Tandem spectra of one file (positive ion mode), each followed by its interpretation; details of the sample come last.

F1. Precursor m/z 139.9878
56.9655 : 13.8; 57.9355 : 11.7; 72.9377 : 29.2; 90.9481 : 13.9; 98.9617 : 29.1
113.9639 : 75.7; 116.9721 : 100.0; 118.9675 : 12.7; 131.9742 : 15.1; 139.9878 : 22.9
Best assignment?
Reads as inorganic or metal-containing ion. (p = 0.80). RT 8.4 min.

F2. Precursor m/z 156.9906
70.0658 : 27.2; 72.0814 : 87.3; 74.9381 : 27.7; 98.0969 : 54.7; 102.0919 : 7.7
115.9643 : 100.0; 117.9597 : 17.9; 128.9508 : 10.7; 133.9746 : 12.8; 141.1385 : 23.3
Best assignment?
Reads as inorganic or metal-containing ion. This scan alone may not settle the call. (p = 0.78). RT 8.3 min.

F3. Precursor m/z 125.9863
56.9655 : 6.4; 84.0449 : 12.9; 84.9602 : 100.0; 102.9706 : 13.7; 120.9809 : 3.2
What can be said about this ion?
Likely calcium adduct ion: CaC3H4NO2+. (p = 0.65). RT 8.4 min.

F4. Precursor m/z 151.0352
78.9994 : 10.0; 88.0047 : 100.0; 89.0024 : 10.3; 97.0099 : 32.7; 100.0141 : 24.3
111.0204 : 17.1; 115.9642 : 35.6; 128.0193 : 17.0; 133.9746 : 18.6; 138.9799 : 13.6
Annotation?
Likely magnesium adduct ion: MgC5H7N2O2+. This scan alone may not settle the call. (p = 0.77). RT 8.3 min.

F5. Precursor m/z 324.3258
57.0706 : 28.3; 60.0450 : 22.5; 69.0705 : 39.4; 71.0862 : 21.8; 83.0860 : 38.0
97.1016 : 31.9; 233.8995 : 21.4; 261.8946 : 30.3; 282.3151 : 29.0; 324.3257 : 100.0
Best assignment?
Precursor loses C2H2O to 282.3151. Ion formula probably C21H42NO+. (p = 0.84). RT 8.3 min.
Possible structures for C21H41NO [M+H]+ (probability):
  CCCCCCCCC=CCCCCCCCCCNC(C)=O (in silico), p=0.11
  other, p=0.89

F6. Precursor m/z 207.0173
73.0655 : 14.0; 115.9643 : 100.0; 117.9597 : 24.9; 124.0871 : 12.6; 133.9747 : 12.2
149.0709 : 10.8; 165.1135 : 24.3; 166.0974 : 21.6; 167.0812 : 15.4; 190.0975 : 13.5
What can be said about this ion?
Reads as inorganic or metal-containing ion. This scan alone may not settle the call. (p = 0.78). RT 8.3 min.

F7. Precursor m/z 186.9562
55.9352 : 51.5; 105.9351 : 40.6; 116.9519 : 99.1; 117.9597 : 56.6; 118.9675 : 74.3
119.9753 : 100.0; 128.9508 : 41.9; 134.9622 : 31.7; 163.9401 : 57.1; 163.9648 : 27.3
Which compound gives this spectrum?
Reads as inorganic or metal-containing ion. (p = 0.80). RT 8.4 min.

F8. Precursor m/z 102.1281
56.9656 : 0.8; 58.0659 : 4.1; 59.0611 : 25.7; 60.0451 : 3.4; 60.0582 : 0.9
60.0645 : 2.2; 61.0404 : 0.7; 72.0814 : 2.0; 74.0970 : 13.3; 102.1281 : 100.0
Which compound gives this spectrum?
Precursor loses C2H4 to 74.0970. Ion formula C6H16N+; adduct and structure open. RT 8.3 min.

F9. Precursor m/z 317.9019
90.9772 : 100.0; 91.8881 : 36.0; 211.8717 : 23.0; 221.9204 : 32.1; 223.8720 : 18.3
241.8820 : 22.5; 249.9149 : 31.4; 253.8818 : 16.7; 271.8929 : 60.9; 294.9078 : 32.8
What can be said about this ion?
Reads as inorganic or metal-containing ion. (p = 0.80). RT 8.3 min.

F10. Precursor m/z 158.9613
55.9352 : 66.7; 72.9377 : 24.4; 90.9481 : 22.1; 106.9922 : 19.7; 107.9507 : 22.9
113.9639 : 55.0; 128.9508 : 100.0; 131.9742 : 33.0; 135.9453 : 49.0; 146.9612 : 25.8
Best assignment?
Reads as inorganic or metal-containing ion. (p = 0.80). RT 8.5 min.

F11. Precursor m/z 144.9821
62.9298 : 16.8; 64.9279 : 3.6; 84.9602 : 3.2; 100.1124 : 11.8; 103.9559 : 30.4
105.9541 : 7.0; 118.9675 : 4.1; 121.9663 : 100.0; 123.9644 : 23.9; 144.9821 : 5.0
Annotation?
Reads as inorganic or metal-containing ion. (p = 0.80). RT 8.4 min.

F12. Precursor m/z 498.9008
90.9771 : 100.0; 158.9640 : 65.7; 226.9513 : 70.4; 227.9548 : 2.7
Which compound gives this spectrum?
Likely salt cluster ion: C7H3O10F6Na6+. (p = 0.96). RT 8.2 min.

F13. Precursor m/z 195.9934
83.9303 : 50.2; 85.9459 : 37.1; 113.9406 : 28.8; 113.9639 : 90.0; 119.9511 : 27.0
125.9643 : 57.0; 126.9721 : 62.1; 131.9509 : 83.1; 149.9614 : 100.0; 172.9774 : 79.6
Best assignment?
Reads as inorganic or metal-containing ion. (p = 0.80). RT 8.5 min.

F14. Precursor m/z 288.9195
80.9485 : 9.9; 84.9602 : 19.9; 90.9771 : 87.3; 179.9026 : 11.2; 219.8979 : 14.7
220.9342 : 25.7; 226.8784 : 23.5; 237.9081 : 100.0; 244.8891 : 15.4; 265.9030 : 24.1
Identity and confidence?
Reads as inorganic or metal-containing ion. (p = 0.80). RT 8.4 min.

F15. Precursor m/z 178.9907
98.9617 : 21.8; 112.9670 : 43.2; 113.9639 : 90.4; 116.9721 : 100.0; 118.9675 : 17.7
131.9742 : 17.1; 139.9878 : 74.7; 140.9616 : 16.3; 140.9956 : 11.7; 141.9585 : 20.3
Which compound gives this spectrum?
Reads as inorganic or metal-containing ion. (p = 0.80). RT 8.3 min.

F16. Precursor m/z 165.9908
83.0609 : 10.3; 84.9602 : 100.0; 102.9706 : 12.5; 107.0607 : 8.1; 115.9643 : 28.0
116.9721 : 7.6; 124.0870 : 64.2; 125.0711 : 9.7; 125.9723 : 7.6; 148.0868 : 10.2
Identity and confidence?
Reads as inorganic or metal-containing ion. This scan alone may not settle the call. (p = 0.78). RT 8.3 min.

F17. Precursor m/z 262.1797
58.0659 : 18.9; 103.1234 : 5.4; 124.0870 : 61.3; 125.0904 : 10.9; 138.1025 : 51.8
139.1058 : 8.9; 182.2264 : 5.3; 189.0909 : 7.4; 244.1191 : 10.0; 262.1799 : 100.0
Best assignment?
Ion formula C16H24NO2+; adduct and structure open. This scan alone may not settle the call. RT 8.2 min.

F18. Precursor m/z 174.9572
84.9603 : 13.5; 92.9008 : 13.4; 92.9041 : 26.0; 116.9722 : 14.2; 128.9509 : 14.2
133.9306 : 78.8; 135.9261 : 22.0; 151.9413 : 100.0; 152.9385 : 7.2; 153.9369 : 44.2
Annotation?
Reads as inorganic or metal-containing ion. (p = 0.80). RT 8.4 min.

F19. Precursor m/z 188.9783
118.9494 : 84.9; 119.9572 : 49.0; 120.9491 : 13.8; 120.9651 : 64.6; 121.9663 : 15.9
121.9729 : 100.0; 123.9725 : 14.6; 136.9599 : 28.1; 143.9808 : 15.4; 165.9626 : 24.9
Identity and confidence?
Reads as inorganic or metal-containing ion. (p = 0.80). RT 8.3 min.

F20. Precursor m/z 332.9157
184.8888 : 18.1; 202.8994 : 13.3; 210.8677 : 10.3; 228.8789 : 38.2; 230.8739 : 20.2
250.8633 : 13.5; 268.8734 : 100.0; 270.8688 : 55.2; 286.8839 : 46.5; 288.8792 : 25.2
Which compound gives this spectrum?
Reads as inorganic or metal-containing ion. (p = 0.80). RT 8.3 min.

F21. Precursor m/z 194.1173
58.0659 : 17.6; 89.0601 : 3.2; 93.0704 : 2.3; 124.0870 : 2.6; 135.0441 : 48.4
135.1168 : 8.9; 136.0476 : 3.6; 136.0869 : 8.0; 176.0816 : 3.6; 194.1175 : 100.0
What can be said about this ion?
Precursor loses C3H9N to 135.0441. Ion formula probably C11H16NO2+. (p = 0.85). RT 8.2 min.
Possible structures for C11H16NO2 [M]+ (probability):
  (4-carboxyphenyl)methyl-trimethylazanium, C[N+](C)(C)Cc1ccc(C(=O)O)cc1, p=0.26
  (3-carboxyphenyl)methyl-trimethylazanium, C[N+](C)(C)Cc1cccc(C(=O)O)c1, p=0.09
  other, p=0.65

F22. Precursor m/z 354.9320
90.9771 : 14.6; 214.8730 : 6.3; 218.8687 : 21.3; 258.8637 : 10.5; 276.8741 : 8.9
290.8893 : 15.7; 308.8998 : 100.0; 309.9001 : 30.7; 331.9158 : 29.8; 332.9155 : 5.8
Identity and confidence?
Reads as inorganic or metal-containing ion. (p = 0.80). RT 8.3 min.

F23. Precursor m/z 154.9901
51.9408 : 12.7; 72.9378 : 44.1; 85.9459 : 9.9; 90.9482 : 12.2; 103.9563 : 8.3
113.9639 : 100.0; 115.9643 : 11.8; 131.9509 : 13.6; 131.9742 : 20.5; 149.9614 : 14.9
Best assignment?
Reads as inorganic or metal-containing ion. (p = 0.80). RT 8.4 min.

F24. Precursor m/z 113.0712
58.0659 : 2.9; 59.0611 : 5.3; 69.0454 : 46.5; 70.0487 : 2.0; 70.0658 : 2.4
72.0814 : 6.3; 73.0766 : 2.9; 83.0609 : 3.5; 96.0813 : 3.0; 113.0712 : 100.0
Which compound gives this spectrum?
Peaks explained: 69.0454 C3H5N2+, 59.0611 C2H7N2+. C5H9N2O+; most likely C5H8N2O as [M+H]+. No structure assigned. (p = 0.83). RT 8.2 min.
Possible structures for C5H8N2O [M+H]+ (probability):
  OCCn1ccnc1, p=0.28
  other, p=0.72

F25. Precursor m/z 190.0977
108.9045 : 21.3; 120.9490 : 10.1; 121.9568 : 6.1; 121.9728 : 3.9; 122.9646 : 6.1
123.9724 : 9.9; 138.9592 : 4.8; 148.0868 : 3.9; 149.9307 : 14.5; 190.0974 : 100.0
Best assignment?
Reads as inorganic or metal-containing ion. (p = 0.80). RT 8.2 min.

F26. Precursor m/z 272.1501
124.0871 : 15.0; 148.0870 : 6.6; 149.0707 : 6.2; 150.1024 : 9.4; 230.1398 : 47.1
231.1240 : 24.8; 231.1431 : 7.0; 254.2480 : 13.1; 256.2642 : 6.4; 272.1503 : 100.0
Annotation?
Precursor loses C2H2O to 230.1398. Low-mass fragments fit 148.0870 C8H10N3+, 124.0871 C6H10N3+. Tentative formulas, best first: C14H18N5O+ (46% of fragment height). RT 8.2 min.

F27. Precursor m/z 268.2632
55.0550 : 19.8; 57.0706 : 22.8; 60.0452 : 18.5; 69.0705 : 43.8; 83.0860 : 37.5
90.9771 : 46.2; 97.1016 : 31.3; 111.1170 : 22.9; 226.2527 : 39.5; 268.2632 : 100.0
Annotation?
Precursor loses C2H2O to 226.2527. Ion formula probably C17H34NO+. (p = 0.88). RT 8.2 min.

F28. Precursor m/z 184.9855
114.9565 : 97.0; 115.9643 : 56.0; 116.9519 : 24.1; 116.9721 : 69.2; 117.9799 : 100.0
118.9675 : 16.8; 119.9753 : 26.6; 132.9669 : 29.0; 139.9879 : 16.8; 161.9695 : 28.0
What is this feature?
Reads as inorganic or metal-containing ion. This scan alone may not settle the call. (p = 0.78). RT 8.3 min.

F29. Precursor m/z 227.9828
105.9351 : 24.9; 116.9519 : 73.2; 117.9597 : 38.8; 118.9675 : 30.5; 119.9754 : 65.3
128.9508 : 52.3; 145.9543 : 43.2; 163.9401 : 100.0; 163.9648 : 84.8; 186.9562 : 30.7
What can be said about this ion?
Reads as inorganic or metal-containing ion. (p = 0.80). RT 8.4 min.

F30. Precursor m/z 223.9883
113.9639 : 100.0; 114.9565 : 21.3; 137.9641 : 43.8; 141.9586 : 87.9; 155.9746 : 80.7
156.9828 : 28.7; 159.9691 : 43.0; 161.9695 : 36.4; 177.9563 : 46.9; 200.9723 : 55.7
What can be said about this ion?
Reads as inorganic or metal-containing ion. (p = 0.80). RT 8.4 min.

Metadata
Organism or sample type: Homo sapiens
Instrument: Q Exactive
Study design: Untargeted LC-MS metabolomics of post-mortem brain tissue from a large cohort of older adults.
Sample metadata: material: brain tissue
Study: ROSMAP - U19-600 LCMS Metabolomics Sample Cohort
Keywords: brain
